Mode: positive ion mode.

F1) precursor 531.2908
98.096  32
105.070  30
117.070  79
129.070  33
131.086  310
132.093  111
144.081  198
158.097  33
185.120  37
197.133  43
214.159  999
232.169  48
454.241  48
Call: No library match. Tentative formulas, best first: C25H43N2O10+ 0.56. Assuming C25H43N2O10+: fragment formulas: 232.169 C15H22NO+, 214.159 C15H20N+, 197.133 C15H17+, 144.081 C10H10N+, 131.086 C10H11+, 117.070 C9H9+. It comes off at 262 s.

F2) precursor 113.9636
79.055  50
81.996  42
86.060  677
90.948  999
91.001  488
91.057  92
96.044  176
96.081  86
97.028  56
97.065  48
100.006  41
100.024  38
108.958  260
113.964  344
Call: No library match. Formula: undetermined. It comes off at 263 s.

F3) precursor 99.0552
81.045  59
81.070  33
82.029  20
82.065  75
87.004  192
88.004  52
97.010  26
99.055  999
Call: Likely formula C4H6N2O ([M+H]+, ion C4H7N2O+). It comes off at 260 s.

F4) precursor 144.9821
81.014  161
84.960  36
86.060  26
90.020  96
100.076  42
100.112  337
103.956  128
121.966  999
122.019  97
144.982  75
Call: Reads as inorganic or metal-containing ion. A better scan would help confirm this. Estimated probability 0.78. It comes off at 262 s.

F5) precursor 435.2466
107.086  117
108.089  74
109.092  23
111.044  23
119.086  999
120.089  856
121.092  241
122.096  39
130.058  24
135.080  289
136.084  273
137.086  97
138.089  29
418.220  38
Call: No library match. Formula: undetermined. Low-mass fragments fit 135.080 C9H11O+, 119.086 C9H11+, 107.086 C8H11+. It comes off at 268 s.

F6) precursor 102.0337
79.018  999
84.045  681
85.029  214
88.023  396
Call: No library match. Formula: undetermined. It comes off at 268 s.

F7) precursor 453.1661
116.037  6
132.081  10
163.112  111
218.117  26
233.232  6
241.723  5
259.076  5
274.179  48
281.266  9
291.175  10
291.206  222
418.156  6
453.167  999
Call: Best ion formula, uncertain: C24H30KO6+. A better scan would help confirm this. It comes off at 266 s.

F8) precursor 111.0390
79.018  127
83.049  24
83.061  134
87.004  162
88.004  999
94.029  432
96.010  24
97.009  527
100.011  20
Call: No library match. Formula: undetermined. It comes off at 265 s.

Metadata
Species: Homo sapiens
MS platform: Q Exactive
Sample: extract: methanol-water (1:1); method: C18 reverse phase, ESI positive, Q Exactive; clinical group: no disease reported; material: tooth powder
Dataset: phase2 1000 teeth
Keywords: Teeth, Stains
